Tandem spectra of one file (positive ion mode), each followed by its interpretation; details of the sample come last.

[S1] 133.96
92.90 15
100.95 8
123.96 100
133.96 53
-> Likely inorganic or metal-containing ion. A better scan would help confirm this. Elutes at 9.3 min.

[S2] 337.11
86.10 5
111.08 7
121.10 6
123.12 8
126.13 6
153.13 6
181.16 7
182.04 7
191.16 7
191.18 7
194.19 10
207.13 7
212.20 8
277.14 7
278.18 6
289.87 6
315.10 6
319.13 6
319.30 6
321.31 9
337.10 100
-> Best ion formula, uncertain: C20H17O5+. The call may need more than this one scan. Elutes at 9.3 min.

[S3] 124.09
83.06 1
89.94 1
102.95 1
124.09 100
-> Ion formula C6H10N3+; adduct and structure open. A better scan would help confirm this. Elutes at 9.4 min.

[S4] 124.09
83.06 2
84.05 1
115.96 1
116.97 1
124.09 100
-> Ion formula C6H10N3+; adduct and structure open. A better scan would help confirm this. Elutes at 9.5 min.

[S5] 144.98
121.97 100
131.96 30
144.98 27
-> Best ion formula, uncertain: C2H7ClO3P+. The call may need more than this one scan. Elutes at 9.5 min.

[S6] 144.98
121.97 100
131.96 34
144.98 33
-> Best ion formula, uncertain: C2H7ClO3P+. The call may need more than this one scan. Elutes at 9.5 min.

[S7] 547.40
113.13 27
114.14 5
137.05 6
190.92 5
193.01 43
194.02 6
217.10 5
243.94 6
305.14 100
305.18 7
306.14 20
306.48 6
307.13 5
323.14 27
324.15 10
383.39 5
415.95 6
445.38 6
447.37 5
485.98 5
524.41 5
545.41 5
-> C33H55O6+; most likely C33H54O6 as [M+H]+. No structure assigned. Class: Benzene and substituted derivatives. A better scan would help confirm this. Elutes at 9.6 min.
Structure candidates for C33H54O6 [M+H]+, most likely first: 0.36 trioctyl benzene-1,2,4-tricarboxylate, CCCCCCCCOC(=O)c1ccc(C(=O)OCCCCCCCC)c(C(=O)OCCCCCCCC)c1; 0.14 Tris(2-ethylhexyl)trimellitate, CCCCC(CC)COC(=O)c1ccc(C(=O)OCC(CC)CCCC)c(C(=O)OCC(CC)CCCC)c1; 0.50 something else

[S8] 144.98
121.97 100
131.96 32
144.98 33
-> Best ion formula, uncertain: C2H7ClO3P+. The call may need more than this one scan. Elutes at 9.7 min.

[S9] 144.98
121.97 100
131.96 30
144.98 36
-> Best ion formula, uncertain: C5H2N2NaS+. A better scan would help confirm this. Elutes at 9.9 min.

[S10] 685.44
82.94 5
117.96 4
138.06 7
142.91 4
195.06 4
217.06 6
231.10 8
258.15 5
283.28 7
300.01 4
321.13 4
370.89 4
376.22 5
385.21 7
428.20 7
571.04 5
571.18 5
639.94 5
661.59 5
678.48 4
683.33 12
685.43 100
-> Ion formula C42H63NaO4P+; adduct and structure open. This ion alone may not settle the call. Elutes at 10.0 min.

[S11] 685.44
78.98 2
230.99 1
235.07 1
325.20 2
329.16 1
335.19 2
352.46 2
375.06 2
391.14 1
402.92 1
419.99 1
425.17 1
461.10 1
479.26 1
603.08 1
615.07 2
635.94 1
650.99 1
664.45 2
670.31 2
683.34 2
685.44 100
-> Ion formula C42H63NaO4P+; adduct and structure open. This ion alone may not settle the call. Elutes at 10.0 min.

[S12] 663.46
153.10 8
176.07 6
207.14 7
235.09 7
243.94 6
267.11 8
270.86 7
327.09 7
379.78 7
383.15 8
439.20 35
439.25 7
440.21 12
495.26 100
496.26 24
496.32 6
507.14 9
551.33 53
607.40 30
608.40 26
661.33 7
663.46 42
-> [M+H]+ of C42H63O4P; a weak lead is Tris(2,4-di-tert-butylphenyl)phosphate, CC(C)(C)c1ccc(OP(=O)(Oc2ccc(C(C)(C)C)cc2C(C)(C)C)Oc2ccc(C(C)(C)C)cc2C(C)(C)C)c(C(C)(C)C)c1 or something close to it. A better scan would help confirm this. Elutes at 10.0 min.
Structure candidates for C42H63O4P [M+H]+, most likely first: 0.47 Tris(2,4-di-tert-butylphenyl)phosphate, CC(C)(C)c1ccc(OP(=O)(Oc2ccc(C(C)(C)C)cc2C(C)(C)C)Oc2ccc(C(C)(C)C)cc2C(C)(C)C)c(C(C)(C)C)c1; 0.04 CC(C)(C)c1cc(OP(=O)(Oc2ccc(C(C)(C)C)cc2C(C)(C)C)Oc2ccc(C(C)(C)C)cc2C(C)(C)C)cc(C(C)(C)C)c1; 0.49 something else

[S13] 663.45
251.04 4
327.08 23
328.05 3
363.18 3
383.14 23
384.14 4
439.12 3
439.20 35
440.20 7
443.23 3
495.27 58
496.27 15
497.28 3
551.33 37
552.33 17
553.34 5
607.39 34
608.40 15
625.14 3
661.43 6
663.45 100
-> Likely Tris(2,4-di-tert-butylphenyl)phosphate, CC(C)(C)c1ccc(OP(=O)(Oc2ccc(C(C)(C)C)cc2C(C)(C)C)Oc2ccc(C(C)(C)C)cc2C(C)(C)C)c(C(C)(C)C)c1 (C42H63O4P, [M+H]+). A better scan would help confirm this. Elutes at 10.1 min.
Structure candidates for C42H63O4P [M+H]+, most likely first: 0.70 Tris(2,4-di-tert-butylphenyl)phosphate, CC(C)(C)c1ccc(OP(=O)(Oc2ccc(C(C)(C)C)cc2C(C)(C)C)Oc2ccc(C(C)(C)C)cc2C(C)(C)C)c(C(C)(C)C)c1; 0.03 tris(2,6-ditert-butylphenyl) phosphate, CC(C)(C)c1cccc(C(C)(C)C)c1OP(=O)(Oc1c(C(C)(C)C)cccc1C(C)(C)C)Oc1c(C(C)(C)C)cccc1C(C)(C)C; 0.27 something else

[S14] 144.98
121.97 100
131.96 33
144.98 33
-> Best ion formula, uncertain: C5H2N2NaS+. A better scan would help confirm this. Elutes at 10.2 min.

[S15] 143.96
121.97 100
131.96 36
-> Likely inorganic or metal-containing ion. A better scan would help confirm this. Elutes at 10.2 min.

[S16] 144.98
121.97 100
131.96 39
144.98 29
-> Likely inorganic or metal-containing ion. A better scan would help confirm this. Elutes at 10.2 min.

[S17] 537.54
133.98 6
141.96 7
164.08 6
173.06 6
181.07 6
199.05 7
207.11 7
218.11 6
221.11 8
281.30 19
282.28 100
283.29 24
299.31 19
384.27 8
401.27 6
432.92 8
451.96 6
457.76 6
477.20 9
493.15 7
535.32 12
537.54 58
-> [M+H]+ of C34H68N2O2; a weak lead is N-[2-(hexadecanoylamino)ethyl]hexadecanamide, CCCCCCCCCCCCCCCC(=O)NCCNC(=O)CCCCCCCCCCCCCCC or something close to it. A better scan would help confirm this. Elutes at 10.3 min.
Structure candidates for C34H68N2O2 [M+H]+, most likely first: 0.55 N-[2-(hexadecanoylamino)ethyl]hexadecanamide, CCCCCCCCCCCCCCCC(=O)NCCNC(=O)CCCCCCCCCCCCCCC; 0.45 something else

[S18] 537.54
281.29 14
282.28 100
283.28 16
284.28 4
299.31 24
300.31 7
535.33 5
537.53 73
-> C34H69N2O2+; most likely C34H68N2O2 as [M+H]+. No structure assigned. A better scan would help confirm this. Elutes at 10.4 min.
Structure candidates for C34H68N2O2 [M+H]+, most likely first: 0.25 N-[2-(hexadecanoylamino)ethyl]hexadecanamide, CCCCCCCCCCCCCCCC(=O)NCCNC(=O)CCCCCCCCCCCCCCC; 0.05 2-hexyl-N-[2-(2-hexyldecanoylamino)ethyl]decanamide, CCCCCCCCC(CCCCCC)C(=O)NCCNC(=O)C(CCCCCC)CCCCCCCC; 0.70 something else

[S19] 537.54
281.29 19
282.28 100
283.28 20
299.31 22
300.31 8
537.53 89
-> Best ion formula, uncertain: C34H69N2O2+. A better scan would help confirm this. Elutes at 10.4 min.
Structure candidates for C34H68N2O2 [M+H]+, most likely first: 0.22 N-[2-(hexadecanoylamino)ethyl]hexadecanamide, CCCCCCCCCCCCCCCC(=O)NCCNC(=O)CCCCCCCCCCCCCCC; 0.04 2-hexyl-N-[2-(2-hexyldecanoylamino)ethyl]decanamide, CCCCCCCCC(CCCCCC)C(=O)NCCNC(=O)C(CCCCCC)CCCCCCCC; 0.74 something else

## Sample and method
Run details: blank injection
